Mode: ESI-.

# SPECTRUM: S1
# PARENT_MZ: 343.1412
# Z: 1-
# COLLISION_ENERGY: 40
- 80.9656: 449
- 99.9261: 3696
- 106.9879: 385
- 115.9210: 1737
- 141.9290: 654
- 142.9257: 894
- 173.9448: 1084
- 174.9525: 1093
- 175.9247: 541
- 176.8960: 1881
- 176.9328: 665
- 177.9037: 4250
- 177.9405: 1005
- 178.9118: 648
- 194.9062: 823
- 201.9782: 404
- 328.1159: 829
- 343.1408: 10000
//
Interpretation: Likely metal adduct ion. Retention 13.8 min.

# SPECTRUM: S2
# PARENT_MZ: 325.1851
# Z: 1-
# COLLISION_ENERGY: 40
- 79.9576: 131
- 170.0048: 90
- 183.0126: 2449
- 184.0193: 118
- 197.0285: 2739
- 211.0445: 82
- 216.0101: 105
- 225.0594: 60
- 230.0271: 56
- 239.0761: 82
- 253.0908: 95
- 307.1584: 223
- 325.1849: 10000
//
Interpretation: [M-H]- of C18H30O3S; a weak lead is 4-dodecan-6-ylbenzenesulfonic acid, CCCCCCC(CCCCC)c1ccc(S(=O)(=O)O)cc1 or something close to it. Likely class: Benzene and substituted derivatives. Retention 14.1 min.
Peak formulas, by exact mass: 325.1849 C18H29O3S- (precursor); 197.0285 C9H9O3S-; 183.0126 C8H7O3S-
Candidates for C18H30O3S [M-H]-, with the chance of each: 0.30 4-dodecan-3-ylbenzenesulfonic acid, CCCCCCCCCC(CC)c1ccc(S(=O)(=O)O)cc1; 0.09 4-dodecan-2-ylbenzenesulfonic acid, CCCCCCCCCCC(C)c1ccc(S(=O)(=O)O)cc1; 0.03 4-dodecan-6-ylbenzenesulfonic acid, CCCCCCC(CCCCC)c1ccc(S(=O)(=O)O)cc1; 0.03 4-(4,6,8-trimethylnonan-3-yl)benzenesulfonic acid, CCC(c1ccc(S(=O)(=O)O)cc1)C(C)CC(C)CC(C)C; 0.55 none of these

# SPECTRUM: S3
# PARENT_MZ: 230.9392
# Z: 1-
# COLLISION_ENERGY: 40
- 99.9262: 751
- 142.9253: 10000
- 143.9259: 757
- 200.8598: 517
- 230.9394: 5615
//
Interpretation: Likely inorganic or metal-containing ion. Retention 13.9 min.

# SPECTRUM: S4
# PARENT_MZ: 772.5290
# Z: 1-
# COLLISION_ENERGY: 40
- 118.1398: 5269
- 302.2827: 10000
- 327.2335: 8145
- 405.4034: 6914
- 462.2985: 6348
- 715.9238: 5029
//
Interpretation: Best ion formula, uncertain: C45H75NO7P-. A better scan would help confirm this. Retention 14.0 min.

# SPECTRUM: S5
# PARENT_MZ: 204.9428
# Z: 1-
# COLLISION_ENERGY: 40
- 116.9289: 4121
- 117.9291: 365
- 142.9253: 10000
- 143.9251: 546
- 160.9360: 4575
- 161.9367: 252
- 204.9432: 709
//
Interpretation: Likely inorganic or metal-containing ion. Retention 13.8 min.

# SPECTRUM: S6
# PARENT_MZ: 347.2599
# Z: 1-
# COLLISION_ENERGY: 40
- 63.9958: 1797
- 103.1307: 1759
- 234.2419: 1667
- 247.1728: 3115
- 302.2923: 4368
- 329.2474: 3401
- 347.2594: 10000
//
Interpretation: C22H35O3-; most likely C22H36O3 as [M-H]-. No structure assigned. Retention 13.8 min.

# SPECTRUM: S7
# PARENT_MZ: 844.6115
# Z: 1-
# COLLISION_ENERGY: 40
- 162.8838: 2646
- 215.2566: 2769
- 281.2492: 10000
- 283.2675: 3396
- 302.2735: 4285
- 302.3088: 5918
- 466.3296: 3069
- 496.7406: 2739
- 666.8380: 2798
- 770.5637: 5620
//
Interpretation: Best ion formula, uncertain: C46H87NO10P-. A better scan would help confirm this. Retention 13.9 min.

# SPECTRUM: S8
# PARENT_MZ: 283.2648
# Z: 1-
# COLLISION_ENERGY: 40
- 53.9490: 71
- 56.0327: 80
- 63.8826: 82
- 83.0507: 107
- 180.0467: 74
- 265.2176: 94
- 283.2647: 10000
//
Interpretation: Composition C18H35O2-; not identified further. May be an in-source fragment. Retention 13.9 min.

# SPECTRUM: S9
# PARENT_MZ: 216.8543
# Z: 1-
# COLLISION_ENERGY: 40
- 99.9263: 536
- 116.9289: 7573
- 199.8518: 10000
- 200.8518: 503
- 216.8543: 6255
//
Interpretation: Likely inorganic or metal-containing ion. Retention 13.9 min.

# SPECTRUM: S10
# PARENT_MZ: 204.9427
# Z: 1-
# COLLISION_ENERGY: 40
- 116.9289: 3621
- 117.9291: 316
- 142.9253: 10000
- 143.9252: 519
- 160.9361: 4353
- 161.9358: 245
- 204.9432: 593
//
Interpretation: Likely inorganic or metal-containing ion. Retention 14.0 min.

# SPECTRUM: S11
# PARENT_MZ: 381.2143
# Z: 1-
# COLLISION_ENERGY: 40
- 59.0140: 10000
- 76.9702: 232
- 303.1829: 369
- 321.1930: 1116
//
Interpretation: Losses from the precursor: C2H4O2 to 321.1930. Tentative formulas, best first: C17H33O9-, score 0.88. If C17H33O9-: assigned ions: 321.1930 C15H29O7-, 59.0140 C2H3O2-. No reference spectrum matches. Retention 14.0 min.

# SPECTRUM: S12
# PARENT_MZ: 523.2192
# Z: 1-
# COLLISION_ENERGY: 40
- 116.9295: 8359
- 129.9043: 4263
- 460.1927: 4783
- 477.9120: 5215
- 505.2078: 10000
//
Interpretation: Best ion formula, uncertain: C26H35O11-. Some main peaks are unassigned, so the spectrum may be mixed. Retention 13.9 min.

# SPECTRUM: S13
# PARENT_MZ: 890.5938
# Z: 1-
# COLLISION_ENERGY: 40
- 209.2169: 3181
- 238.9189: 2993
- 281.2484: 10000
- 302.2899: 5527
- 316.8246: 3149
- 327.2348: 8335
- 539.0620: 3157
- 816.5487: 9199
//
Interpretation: Composition C50H85NO10P-; not identified further. A better scan would help confirm this. Retention 14.0 min.

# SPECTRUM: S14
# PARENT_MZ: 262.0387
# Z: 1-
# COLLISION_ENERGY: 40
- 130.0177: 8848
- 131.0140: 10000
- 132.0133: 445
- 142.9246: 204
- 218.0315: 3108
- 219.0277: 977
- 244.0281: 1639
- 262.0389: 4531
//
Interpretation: Likely metal adduct ion. Retention 13.8 min.

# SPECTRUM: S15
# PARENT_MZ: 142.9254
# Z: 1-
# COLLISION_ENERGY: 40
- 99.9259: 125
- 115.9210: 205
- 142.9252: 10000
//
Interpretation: Best ion formula, uncertain: C3BrN2-. Retention 13.8 min.

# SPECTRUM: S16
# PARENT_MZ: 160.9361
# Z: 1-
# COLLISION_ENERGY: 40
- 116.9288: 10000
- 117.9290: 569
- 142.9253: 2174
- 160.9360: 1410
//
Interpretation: Likely inorganic or metal-containing ion. Retention 13.9 min.

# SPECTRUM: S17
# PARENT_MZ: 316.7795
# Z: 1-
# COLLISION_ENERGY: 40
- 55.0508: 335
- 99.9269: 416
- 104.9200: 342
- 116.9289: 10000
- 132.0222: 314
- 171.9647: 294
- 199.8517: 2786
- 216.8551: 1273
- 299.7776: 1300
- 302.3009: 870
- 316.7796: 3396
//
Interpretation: Likely inorganic or metal-containing ion. Retention 13.9 min.

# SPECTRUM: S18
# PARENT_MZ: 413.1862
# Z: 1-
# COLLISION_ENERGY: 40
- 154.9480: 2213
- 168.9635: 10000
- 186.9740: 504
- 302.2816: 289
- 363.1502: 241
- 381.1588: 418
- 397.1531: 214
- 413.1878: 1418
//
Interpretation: Tentative formulas, best first: C17H33O9S-, score 0.39. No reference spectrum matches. Retention 13.8 min.

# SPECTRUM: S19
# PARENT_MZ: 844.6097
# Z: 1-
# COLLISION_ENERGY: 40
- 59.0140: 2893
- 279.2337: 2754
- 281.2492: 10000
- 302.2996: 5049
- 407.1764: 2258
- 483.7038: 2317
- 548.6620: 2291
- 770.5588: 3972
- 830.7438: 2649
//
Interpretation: Best ion formula, uncertain: C46H87NO10P-. Likely class: Glycerophospholipids. Retention 13.9 min.
Peak formulas, by exact mass: 281.2492 C18H33O2-; 279.2337 C18H31O2-; 59.0140 C2H3O2-
Candidates for C46H88NO10P [M-H]-, with the chance of each: 0.11 CCCCCCCCC=CCCCCCCCC(=O)OCC(COP(=O)(O)OCCNCCOCCOC)OC(=O)CCCCCCCC=CCCCCCCCC; 0.89 none of these

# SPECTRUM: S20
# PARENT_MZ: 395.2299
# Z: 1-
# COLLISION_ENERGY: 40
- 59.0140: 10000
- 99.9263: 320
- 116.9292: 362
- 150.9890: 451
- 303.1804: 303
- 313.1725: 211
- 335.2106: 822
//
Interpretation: Tentative formulas, best first: C18H35O9-, score 0.79. If C18H35O9-: fragments: 150.9890 C3H3O7-, 59.0140 C2H3O2-. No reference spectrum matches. Retention 14.0 min.

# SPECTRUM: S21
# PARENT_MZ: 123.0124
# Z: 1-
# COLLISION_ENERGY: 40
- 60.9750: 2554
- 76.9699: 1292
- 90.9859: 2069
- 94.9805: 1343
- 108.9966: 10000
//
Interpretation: Best ion formula, uncertain: C3H7O3S-. Retention 13.9 min.
Peak formulas, by exact mass: 108.9966 C2H5O3S-; 94.9805 CH3O3S-; 90.9859 C2H3O2S-; 76.9699 CHO2S-; 60.9750 CHOS-

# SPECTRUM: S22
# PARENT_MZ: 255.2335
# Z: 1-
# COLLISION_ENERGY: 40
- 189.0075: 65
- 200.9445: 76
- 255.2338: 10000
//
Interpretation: Composition C16H31O2-; not identified further. A better scan would help confirm this. Retention 13.8 min.

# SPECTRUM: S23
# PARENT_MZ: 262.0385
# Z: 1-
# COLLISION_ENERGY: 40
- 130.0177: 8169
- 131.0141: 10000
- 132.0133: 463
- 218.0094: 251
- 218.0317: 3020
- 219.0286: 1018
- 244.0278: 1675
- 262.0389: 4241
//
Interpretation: Likely metal adduct ion. Retention 14.0 min.

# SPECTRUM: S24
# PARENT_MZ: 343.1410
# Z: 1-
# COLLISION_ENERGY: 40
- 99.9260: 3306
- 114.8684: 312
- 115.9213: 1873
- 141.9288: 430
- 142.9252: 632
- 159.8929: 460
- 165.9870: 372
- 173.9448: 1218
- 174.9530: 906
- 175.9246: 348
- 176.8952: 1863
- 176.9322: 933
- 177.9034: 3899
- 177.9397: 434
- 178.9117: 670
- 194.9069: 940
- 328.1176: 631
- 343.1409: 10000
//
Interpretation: Likely metal adduct ion. Retention 14.0 min.

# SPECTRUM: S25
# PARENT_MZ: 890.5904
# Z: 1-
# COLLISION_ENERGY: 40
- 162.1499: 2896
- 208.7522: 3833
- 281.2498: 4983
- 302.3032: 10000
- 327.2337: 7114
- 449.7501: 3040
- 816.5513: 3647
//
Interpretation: Best ion formula, uncertain: C50H85NO10P-. A better scan would help confirm this. Retention 13.9 min.

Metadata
Organism or sample type: Mus musculus
Instrument: Thermo Q Exactive HF hybrid Orbitrap
Sample metadata: genotype: wild type; strain: C57 (wild-type control for Shank3b); material: anterior cingulate cortex; chromatography: Reversed phase; Thermo Hypersil GOLD aQ (100 x 2.1mm,1.9um); sample source: Anterior Cingulate Cortex
Study: Metabolic analysis of Anterior Cingulate Cortex in two Autism Spectrum Disorder mouse models
